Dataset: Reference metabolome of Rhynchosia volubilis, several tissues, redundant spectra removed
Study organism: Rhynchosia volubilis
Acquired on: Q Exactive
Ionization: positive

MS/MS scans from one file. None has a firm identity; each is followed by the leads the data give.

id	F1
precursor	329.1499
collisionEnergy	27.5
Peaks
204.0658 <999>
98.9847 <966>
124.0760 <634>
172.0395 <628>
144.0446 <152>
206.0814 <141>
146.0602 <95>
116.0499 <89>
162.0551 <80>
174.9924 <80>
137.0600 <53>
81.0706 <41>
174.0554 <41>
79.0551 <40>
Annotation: Ion C18H21N2O4+, likely [M+H]+ of C18H20N2O4; structure open.
Fragment ions: 206.0814: C11H12NO3+; 204.0658: C11H10NO3+; 174.0554: C10H8NO2+; 172.0395: C10H6NO2+; 162.0551: C9H8NO2+; 146.0602: C9H8NO+; 144.0446: C9H6NO+; 137.0600: C8H9O2+; 124.0760: C7H10NO+; 116.0499: C8H6N+; 81.0706: C6H9+; 79.0551: C6H7+

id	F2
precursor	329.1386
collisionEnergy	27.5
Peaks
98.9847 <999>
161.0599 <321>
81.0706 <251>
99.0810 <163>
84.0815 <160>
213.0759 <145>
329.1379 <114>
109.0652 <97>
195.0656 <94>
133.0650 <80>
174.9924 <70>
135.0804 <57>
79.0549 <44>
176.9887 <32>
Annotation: Fragments with one fitting formula: 135.0804 C9H11O+, 109.0652 C7H9O+, 99.0810 C6H11O+.

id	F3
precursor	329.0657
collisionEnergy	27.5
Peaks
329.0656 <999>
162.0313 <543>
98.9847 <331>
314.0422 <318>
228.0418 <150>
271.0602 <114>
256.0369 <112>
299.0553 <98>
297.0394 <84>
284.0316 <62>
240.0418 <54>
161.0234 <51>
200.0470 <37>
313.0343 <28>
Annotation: [M+H]+ of C17H12O7; a weak lead is khrinone D, COc1cc2c(cc1-c1coc3cc(O)cc(O)c3c1=O)OCO2 or something close to it. Likely class: Isoflavonoids.
Fragment ions: 329.0656: C17H13O7+ (precursor); 314.0422: C16H10O7+•; 313.0343: C16H9O7+ loss of CH4; 299.0553: C16H11O6+ loss of CH2O; 297.0394: C16H9O6+ loss of CH4O; 284.0316: C15H8O6+•; 271.0602: C15H11O5+ loss of C2H2O2; 256.0369: C14H8O5+•; 228.0418: C13H8O4+•; 162.0313: C9H6O3+•; 161.0234: C9H5O3+
Possible structures for C17H12O7 [M+H]+ (probability): khrinone D, COc1cc2c(cc1-c1coc3cc(O)cc(O)c3c1=O)OCO2: 0.16; COc1c(-c2coc3cc(O)cc(O)c3c2=O)ccc2c1OCO2: 0.08; other: 0.76

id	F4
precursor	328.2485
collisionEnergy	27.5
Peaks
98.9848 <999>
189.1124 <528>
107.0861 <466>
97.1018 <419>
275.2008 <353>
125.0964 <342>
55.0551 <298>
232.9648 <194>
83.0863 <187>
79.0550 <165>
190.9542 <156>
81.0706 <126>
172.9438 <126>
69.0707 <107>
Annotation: Ion formula C18H34NO4+; adduct and structure open.
Fragment ions: 275.2008: C18H27O2+ loss of 2 H2O + NH3; 189.1124: C9H17O4+; 125.0964: C8H13O+; 107.0861: C8H11+; 97.1018: C7H13+; 83.0863: C6H11+; 81.0706: C6H9+; 79.0550: C6H7+; 69.0707: C5H9+; 55.0551: C4H7+

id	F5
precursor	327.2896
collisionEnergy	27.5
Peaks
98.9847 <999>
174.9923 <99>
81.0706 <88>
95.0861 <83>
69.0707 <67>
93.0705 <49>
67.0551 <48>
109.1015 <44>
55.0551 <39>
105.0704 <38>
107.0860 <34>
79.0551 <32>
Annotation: Ion C20H39O3+, likely [M+H]+ of C20H38O3; structure open. Much of the strong signal is not assigned to this ion.

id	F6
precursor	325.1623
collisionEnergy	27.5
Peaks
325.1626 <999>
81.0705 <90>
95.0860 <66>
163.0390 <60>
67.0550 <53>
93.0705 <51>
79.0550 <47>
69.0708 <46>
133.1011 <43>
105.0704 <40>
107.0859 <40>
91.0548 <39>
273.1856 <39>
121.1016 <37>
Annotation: Ion formula probably C15H26NaO6+.
Fragment ions: 325.1626: C15H26NaO6+ (precursor); 163.0390: C9H7O3+; 133.1011: C10H13+; 121.1016: C9H13+; 107.0859: C8H11+; 105.0704: C8H9+; 95.0860: C7H11+; 93.0705: C7H9+; 91.0548: C7H7+; 81.0705: C6H9+; 79.0550: C6H7+; 69.0708: C5H9+; 67.0550: C5H7+

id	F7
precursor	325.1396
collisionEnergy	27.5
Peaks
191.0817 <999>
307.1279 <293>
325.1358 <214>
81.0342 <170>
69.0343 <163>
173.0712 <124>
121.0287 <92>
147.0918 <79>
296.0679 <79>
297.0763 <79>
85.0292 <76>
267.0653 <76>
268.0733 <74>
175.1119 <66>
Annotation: [M+H]+ of C15H20N2O6, probably Quinoxalinedione + 2Methyl +, Cc1cc2[nH]c(=O)c(=O)n(CC(O)C(O)C(O)CO)c2cc1C. Likely class: Diazanaphthalenes.
Fragment ions: 191.0817: C10H11N2O2+ (piece *n1c(=O)c(=O)[nH]c2cc(C)c(C)cc21); 175.1119: C12H15O+; 173.0712: C10H9N2O+; 147.0918: C9H11N2+; 121.0287: C7H5O2+; 85.0292: C4H5O2+; 81.0342: C5H5O+; 69.0343: C4H5O+
Possible structures for C15H20N2O6 [M+H]+ (probability): Quinoxalinedione + 2Methyl +, Cc1cc2[nH]c(=O)c(=O)n(CC(O)C(O)C(O)CO)c2cc1C: 0.71; other: 0.29

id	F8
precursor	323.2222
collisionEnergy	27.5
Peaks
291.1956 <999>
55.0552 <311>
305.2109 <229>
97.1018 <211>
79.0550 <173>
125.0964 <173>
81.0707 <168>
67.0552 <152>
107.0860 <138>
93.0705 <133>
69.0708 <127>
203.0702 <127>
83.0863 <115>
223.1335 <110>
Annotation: Tentatively the lipid FA 18:4;O2 methyl ester (C19H30O4, [M+H]+).
Fragment ions: 305.2109: C19H29O3+ loss of H2O; 291.1956: C18H27O3+ loss of CH4O; 223.1335: C13H19O3+; 125.0964: C8H13O+; 107.0860: C8H11+; 97.1018: C7H13+; 93.0705: C7H9+; 83.0863: C6H11+; 81.0707: C6H9+; 79.0550: C6H7+; 69.0708: C5H9+; 67.0552: C5H7+; 55.0552: C4H7+

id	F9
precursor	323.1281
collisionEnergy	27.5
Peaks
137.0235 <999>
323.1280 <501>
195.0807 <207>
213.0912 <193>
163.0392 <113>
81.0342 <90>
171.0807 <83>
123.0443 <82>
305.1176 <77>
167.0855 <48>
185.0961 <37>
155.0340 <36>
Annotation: [M+H]+ of C20H18O4; a weak lead is Kanzonol B, CC1(C)C=Cc2cc(C=CC(=O)c3ccc(O)cc3O)ccc2O1 or something close to it.
Fragment ions: 323.1280: C20H19O4+ (precursor); 305.1176: C20H17O3+ loss of H2O; 213.0912: C14H13O2+; 195.0807: C14H11O+; 171.0807: C12H11O+; 167.0855: C13H11+; 163.0392: C9H7O3+; 137.0235: C7H5O3+; 123.0443: C7H7O2+; 81.0342: C5H5O+
Possible structures for C20H18O4 [M+H]+ (probability): Kanzonol B, CC1(C)C=Cc2cc(C=CC(=O)c3ccc(O)cc3O)ccc2O1: 0.32; Abyssinone I, CC1(C)C=Cc2cc(C3CC(=O)c4ccc(O)cc4O3)ccc2O1: 0.06; other: 0.62

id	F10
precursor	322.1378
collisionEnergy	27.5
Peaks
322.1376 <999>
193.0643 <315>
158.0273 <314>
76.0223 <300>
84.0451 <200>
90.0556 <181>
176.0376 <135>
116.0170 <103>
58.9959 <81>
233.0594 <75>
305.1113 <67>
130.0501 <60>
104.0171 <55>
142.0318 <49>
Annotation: Precursor loses NH3 to 305.1113. Fragments with one fitting formula: 130.0501 C5H8NO3+.

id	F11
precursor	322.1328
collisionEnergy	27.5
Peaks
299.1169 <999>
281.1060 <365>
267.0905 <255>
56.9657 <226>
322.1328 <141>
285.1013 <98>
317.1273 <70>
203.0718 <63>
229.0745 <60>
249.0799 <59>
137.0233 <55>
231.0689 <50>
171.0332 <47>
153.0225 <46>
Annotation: Likely calcium adduct ion: CaC15H24NO4+.

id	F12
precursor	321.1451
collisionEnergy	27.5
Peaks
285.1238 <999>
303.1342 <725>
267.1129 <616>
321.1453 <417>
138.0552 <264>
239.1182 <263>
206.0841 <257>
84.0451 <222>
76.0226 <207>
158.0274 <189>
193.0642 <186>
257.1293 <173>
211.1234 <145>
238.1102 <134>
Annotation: [M+H]+ of C16H20N2O5; a weak lead is Cc1ncc(CO)c(Cc2nc(C)c(O)c(CO)c2CO)c1O or something close to it. Likely class: Pyridines and derivatives.
Fragment ions: 321.1453: C16H21N2O5+ (precursor); 303.1342: C16H19N2O4+ loss of H2O; 285.1238: C16H17N2O3+ loss of 2 H2O; 267.1129: C16H15N2O2+ loss of 3 H2O; 257.1293: C15H17N2O2+ loss of CH2O2 + H2O; 239.1182: C15H15N2O+ loss of CH6O4; 238.1102: C15H14N2O+•; 211.1234: C14H15N2+; 206.0841: C14H10N2+•; 193.0642: C14H9O+; 138.0552: C7H8NO2+; 84.0451: C4H6NO+
Possible structures for C16H20N2O5 [M+H]+ (probability): Cc1ncc(CO)c(Cc2nc(C)c(O)c(CO)c2CO)c1O: 0.32; Cc1ncc(CO)c(CO)c1Oc1c(C)ncc(CO)c1CO: 0.05; Cc1ncc(Cc2nc(C)c(O)c(CO)c2CO)c(CO)c1O: 0.04; other: 0.59

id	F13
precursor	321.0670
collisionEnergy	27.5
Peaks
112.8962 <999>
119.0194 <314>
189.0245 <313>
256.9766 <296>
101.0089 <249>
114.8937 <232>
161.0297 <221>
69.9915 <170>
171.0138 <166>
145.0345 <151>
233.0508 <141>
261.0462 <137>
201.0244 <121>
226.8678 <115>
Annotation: Precursor loses C2H4O2 to 261.0462, C5H8O4 to 189.0245, C6H8O6 to 145.0345.

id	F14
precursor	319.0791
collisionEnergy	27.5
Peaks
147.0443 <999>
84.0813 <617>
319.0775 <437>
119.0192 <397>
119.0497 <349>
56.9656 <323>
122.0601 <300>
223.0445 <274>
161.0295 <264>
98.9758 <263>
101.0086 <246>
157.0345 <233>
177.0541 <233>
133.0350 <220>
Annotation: Fragments with one fitting formula: 122.0601 C7H8NO+, 84.0813 C5H10N+.

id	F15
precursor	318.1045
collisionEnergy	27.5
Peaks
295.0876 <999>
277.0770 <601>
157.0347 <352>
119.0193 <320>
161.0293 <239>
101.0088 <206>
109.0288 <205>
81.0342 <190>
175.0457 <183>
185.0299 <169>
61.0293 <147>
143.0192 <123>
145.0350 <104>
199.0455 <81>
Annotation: Fragments with one fitting formula: 109.0288 C6H5O2+.
